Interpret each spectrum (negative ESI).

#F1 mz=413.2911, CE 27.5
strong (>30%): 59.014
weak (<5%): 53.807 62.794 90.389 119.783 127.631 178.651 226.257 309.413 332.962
Ion C23H41O6-, likely [M-H]- of C23H42O6; structure open.
Peaks: 59.014 C2H3O2-

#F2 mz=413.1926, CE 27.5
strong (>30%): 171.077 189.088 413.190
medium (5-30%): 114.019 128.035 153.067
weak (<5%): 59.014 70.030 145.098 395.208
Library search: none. Formula candidates: C19H29N2O8- (75% of fragment height). Top candidate: [M-H]- of C19H30N2O8. Assuming C19H29N2O8-: main product ions: 189.088 C7H13N2O4-, 171.077 C7H11N2O3-, 153.067 C7H9N2O2-, 128.035 C5H6NO3-, 114.019 C4H4NO3-.

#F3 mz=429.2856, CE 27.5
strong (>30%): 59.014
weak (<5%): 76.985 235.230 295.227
Ion C23H41O7-, likely [M-H]- of C23H42O7; structure open.
Peaks: 59.014 C2H3O2-

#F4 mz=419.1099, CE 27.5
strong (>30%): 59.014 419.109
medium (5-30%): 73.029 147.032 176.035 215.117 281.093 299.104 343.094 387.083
Ion C19H19N2O9-, likely [M-H]- of C19H20N2O9; structure open.
Peaks: 59.014 C2H3O2-; 73.029 C3H5O2-; 147.032 C8H5NO2-•; 176.035 C9H6NO3-; 281.093 C16H13N2O3-; 299.104 C16H15N2O4-; 343.094 C17H15N2O6- (C2H4O3 lost); 387.083 C18H15N2O8- (CH4O lost); 419.109 precursor

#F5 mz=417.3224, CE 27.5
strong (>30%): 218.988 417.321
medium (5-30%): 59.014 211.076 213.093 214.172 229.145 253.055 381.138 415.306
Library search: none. No confident formula. Fragments with one fitting formula: 59.014 C2H3O2-.

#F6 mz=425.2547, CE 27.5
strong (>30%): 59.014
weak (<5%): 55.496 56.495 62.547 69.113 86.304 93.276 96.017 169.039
Ion C23H37O7-, likely [M+HCOO]- of C22H36O5; structure open.
Peaks: 59.014 C2H3O2-
Candidates for C22H36O5 [M+HCOO]-, with the chance of each: aphidicolin-17-monoacetate, CC(=O)OCC1(O)CCC23CC1CC2CCC1C(C)(CO)C(O)CCC13C: 0.15; something else: 0.85

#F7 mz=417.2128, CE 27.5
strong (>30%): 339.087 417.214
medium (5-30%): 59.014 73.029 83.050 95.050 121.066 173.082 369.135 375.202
Ion formula C20H33O9-; adduct and structure open.
Peaks: 59.014 C2H3O2-; 73.029 C3H5O2-; 83.050 C5H7O-; 95.050 C6H7O-; 121.066 C8H9O-; 173.082 C8H13O4-; 375.202 C18H31O8- (C2H2O lost); 417.214 precursor

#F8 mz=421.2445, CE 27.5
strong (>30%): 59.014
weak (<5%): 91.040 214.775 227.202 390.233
Ion formula probably C20H37O9-.
Peaks: 59.014 C2H3O2-; 227.202 C14H27O2-

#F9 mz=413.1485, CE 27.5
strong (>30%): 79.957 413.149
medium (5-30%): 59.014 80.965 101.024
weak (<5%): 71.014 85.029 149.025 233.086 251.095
Ion formula probably C16H29O10S-.
Peaks: 59.014 C2H3O2-; 71.014 C3H3O2-; 80.965 HO3S-; 101.024 C4H5O3-; 149.025 C8H5O3-; 233.086 C10H17O4S-; 413.149 precursor

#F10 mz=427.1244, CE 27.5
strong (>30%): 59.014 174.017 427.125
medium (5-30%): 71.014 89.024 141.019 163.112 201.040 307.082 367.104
Ion formula probably C19H23O11-.
Peaks: 59.014 C2H3O2-; 71.014 C3H3O2-; 89.024 C3H5O3-; 141.019 C6H5O4-; 163.112 C11H15O-; 174.017 C6H6O6-•; 201.040 C8H9O6-; 307.082 C15H15O7-; 367.104 C17H19O9- (C2H4O2 lost); 427.125 precursor

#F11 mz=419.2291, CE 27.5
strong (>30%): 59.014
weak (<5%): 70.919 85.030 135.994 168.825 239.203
Ion formula probably C20H35O9-.
Peaks: 59.014 C2H3O2-; 85.030 C4H5O2-

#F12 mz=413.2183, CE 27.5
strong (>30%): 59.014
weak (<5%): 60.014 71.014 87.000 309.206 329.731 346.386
Ion formula probably C21H33O8-.
Peaks: 59.014 C2H3O2-

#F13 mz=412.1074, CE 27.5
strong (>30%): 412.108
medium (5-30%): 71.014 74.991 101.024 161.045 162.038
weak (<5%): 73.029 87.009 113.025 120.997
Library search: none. No confident formula. Fragments with one fitting formula: 113.025 C5H5O3-, 101.024 C4H5O3-, 87.009 C3H3O3-, 73.029 C3H5O2-, 71.014 C3H3O2-.

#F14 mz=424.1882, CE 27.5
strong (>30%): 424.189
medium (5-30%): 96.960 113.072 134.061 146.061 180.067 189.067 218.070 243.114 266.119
Ion C23H26N3O5-, likely [M-H]- of C23H27N3O5; structure open.
Peaks: 113.072 C5H9N2O-; 134.061 C8H8NO-; 146.061 C9H8NO-; 180.067 C9H10NO3-; 189.067 C10H9N2O2-; 218.070 C11H10N2O3-•; 243.114 C14H15N2O2-; 266.119 C17H16NO2-; 424.189 precursor
Candidates for C23H27N3O5 [M-H]-, with the chance of each: Pro-Phe-Tyr, O=C(O)C(Cc1ccc(O)cc1)NC(=O)C(Cc1ccccc1)NC(=O)C1CCCN1: 0.15; O=C(O)C(Cc1cccc(O)c1)NC(=O)C(Cc1ccccc1)NC(=O)C1CCCN1 (in silico): 0.11; CCOc1ccc(CCNC(=O)c2nnc(Cc3ccccc3OC)o2)cc1OCC: 0.03; something else: 0.71

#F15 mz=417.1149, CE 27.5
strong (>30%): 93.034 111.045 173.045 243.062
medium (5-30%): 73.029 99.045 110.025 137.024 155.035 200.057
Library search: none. Formula candidates: C16H21N2O11- (94% of fragment height). Top candidate: [M-H]- of C16H22N2O11. Assuming C16H21N2O11-: fragment formulas: 243.062 C9H11N2O6-, 200.057 C8H10NO5-, 173.045 C7H9O5-, 155.035 C7H7O4-, 137.024 C7H5O3-, 111.045 C6H7O2-, 110.025 C5H4NO2-, 99.045 C5H7O2-, 93.034 C6H5O-, 73.029 C3H5O2-.

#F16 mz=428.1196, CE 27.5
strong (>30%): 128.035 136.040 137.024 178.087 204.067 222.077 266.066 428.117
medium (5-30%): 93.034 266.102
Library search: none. No confident formula. Fragments with one fitting formula: 128.035 C5H6NO3-, 93.034 C6H5O-.

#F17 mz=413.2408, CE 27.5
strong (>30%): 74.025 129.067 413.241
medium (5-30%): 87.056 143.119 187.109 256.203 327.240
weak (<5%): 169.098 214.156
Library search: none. Formula candidates: C19H33N4O6- (98% of fragment height). Top candidate: [M-H]- of C19H34N4O6. Assuming C19H33N4O6-: main product ions: 327.240 C16H31N4O3-, 256.203 C13H26N3O2-, 214.156 C10H20N3O2-, 187.109 C8H15N2O3-, 169.098 C8H13N2O2-, 143.119 C7H15N2O-, 129.067 C5H9N2O2-, 87.056 C3H7N2O-, 74.025 C2H4NO2-. Precursor loses C3H2O3 to 327.240.

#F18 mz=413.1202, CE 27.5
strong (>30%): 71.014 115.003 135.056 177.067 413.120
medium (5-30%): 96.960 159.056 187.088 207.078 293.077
Ion formula probably C17H21N2O10-.
Peaks: 71.014 C3H3O2-; 115.003 C4H3O4-; 135.056 C7H7N2O-; 159.056 C9H7N2O-; 177.067 C9H9N2O2-; 187.088 C11H11N2O-; 207.078 C10H11N2O3-; 413.120 precursor

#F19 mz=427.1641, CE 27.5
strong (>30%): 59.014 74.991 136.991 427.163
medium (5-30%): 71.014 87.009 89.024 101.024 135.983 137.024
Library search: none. Formula candidates: C17H31O10S- (98% of fragment height). Fragments with one fitting formula: 101.024 C4H5O3-, 89.024 C3H5O3-, 87.009 C3H3O3-, 71.014 C3H3O2-, 59.014 C2H3O2-.

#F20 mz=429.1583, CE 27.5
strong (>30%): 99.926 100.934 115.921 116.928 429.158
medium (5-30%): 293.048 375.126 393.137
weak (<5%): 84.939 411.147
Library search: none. No confident formula. Precursor loses 2 H2O to 393.137, 3 H2O to 375.126.

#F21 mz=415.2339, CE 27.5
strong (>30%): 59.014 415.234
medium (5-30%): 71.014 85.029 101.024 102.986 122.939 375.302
Ion C21H35O8-, likely [M-H]- of C21H36O8; structure open.
Peaks: 59.014 C2H3O2-; 71.014 C3H3O2-; 85.029 C4H5O2-; 101.024 C4H5O3-; 415.234 precursor

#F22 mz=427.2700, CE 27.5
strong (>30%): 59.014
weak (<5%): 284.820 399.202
Ion C23H39O7-, likely [M-H]- of C23H40O7; structure open.
Peaks: 59.014 C2H3O2-
Candidates for C22H38O5 [M+HCOO]-, with the chance of each: CCCCCCCCCCCCCC=C1CC(CO)(COC(C)=O)OC1=O: 0.10; something else: 0.90

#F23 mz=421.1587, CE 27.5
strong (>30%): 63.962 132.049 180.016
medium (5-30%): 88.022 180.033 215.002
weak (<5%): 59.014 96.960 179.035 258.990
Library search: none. Formula candidates: C16H29N4O5S2- (94% of fragment height).

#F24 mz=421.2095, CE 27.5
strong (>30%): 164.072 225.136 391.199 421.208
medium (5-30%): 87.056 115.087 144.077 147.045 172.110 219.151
Ion C20H29N4O6-, likely [M-H]- of C20H30N4O6; structure open.
Peaks: 87.056 C3H7N2O-; 115.087 C5H11N2O-; 144.077 C5H10N3O2-; 147.045 C9H7O2-; 164.072 C9H10NO2-; 172.110 C7H14N3O2-; 219.151 C13H19N2O-; 391.199 C19H27N4O5- (CH2O lost); 421.208 precursor

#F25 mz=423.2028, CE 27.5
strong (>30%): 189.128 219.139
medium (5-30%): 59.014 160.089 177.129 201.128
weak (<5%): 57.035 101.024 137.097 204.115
Ion C22H31O8-, likely [M-H]- of C22H32O8; structure open.
Peaks: 57.035 C3H5O-; 59.014 C2H3O2-; 101.024 C4H5O3-; 137.097 C9H13O-; 177.129 C12H17O-; 189.128 C13H17O-; 201.128 C14H17O-; 219.139 C14H19O2-

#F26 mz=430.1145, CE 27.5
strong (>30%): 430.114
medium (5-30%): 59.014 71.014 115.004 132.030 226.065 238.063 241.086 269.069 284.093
Ion C21H20NO9-, likely [M-H]- of C21H21NO9; structure open.
Peaks: 59.014 C2H3O2-; 71.014 C3H3O2-; 115.004 C4H3O4-; 132.030 C4H6NO4-; 226.065 C14H10O3-•; 269.069 C15H11NO4-•; 284.093 C16H14NO4-; 430.114 precursor
Candidates for C21H21NO9 [M-H]-, with the chance of each: Cc1cc(Cc2cc(C)c(O)c(C(=O)NC(CC(=O)O)C(=O)O)c2)cc(C(=O)O)c1O (in silico): 0.10; something else: 0.90

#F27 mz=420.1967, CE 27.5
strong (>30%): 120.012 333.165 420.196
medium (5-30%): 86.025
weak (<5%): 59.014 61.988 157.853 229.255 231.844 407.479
Ion formula probably C21H30N3O4S-.
Peaks: 86.025 C3H4NO2-; 120.012 C3H6NO2S-; 333.165 C18H25N2O2S- (C3H5NO2 lost); 420.196 precursor

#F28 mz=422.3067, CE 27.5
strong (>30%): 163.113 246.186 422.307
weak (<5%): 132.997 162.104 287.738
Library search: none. Formula candidates: C28H40NO2- (85% of fragment height). Top candidate: [M-H]- of C28H41NO2. Assuming C28H40NO2-: main product ions: 246.186 C16H24NO-, 163.113 C11H15O-.

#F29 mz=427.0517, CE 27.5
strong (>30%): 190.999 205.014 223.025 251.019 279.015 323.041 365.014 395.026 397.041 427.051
Ion formula probably C17H15O13-.
Peaks: 223.025 C10H7O6-; 251.019 C11H7O7-; 279.015 C12H7O8-; 323.041 C14H11O9-; 395.026 C16H11O12- (CH4O lost); 397.041 C16H13O12- (CH2O lost); 427.051 precursor

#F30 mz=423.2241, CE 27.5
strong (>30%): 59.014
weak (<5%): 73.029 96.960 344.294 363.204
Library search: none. Formula candidates: C19H35O10- (86% of fragment height). Fragments with one fitting formula: 59.014 C2H3O2-.

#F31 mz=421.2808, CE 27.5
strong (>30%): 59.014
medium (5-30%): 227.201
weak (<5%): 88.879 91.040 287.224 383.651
Ion formula probably C21H41O8-.
Peaks: 59.014 C2H3O2-; 227.201 C14H27O2-

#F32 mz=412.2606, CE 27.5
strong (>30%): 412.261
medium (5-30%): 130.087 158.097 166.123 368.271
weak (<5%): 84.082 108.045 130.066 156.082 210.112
Ion formula probably C24H34N3O3-.
Peaks: 84.082 C5H10N-; 108.045 C6H6NO-; 130.066 C9H8N-; 130.087 C6H12NO2-; 156.082 C11H10N-; 158.097 C11H12N-; 166.123 C10H16NO-; 368.271 C23H34N3O- (CO2 lost); 412.261 precursor

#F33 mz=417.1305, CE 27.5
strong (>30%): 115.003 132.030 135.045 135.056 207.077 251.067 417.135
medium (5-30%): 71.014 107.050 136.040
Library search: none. Formula candidates: C20H21N2O8- (95% of fragment height). Top candidate: [M-H]- of C20H22N2O8. Assuming C20H21N2O8-: fragment formulas: 251.067 C11H11N2O5-, 207.077 C10H11N2O3-, 136.040 C7H6NO2-, 135.056 C7H7N2O-, 135.045 C8H7O2-, 132.030 C4H6NO4-, 115.003 C4H3O4-, 107.050 C7H7O-, 71.014 C3H3O2-.

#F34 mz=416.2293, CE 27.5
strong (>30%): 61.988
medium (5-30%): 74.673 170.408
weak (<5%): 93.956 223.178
Ion formula probably C20H34NO8-.

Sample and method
Species named by the depositors: Selaginella moellendorffii
Instrument: Q Exactive
Data set: Reference metabolome of Selaginella moellendorffii, several tissues, redundant spectra removed
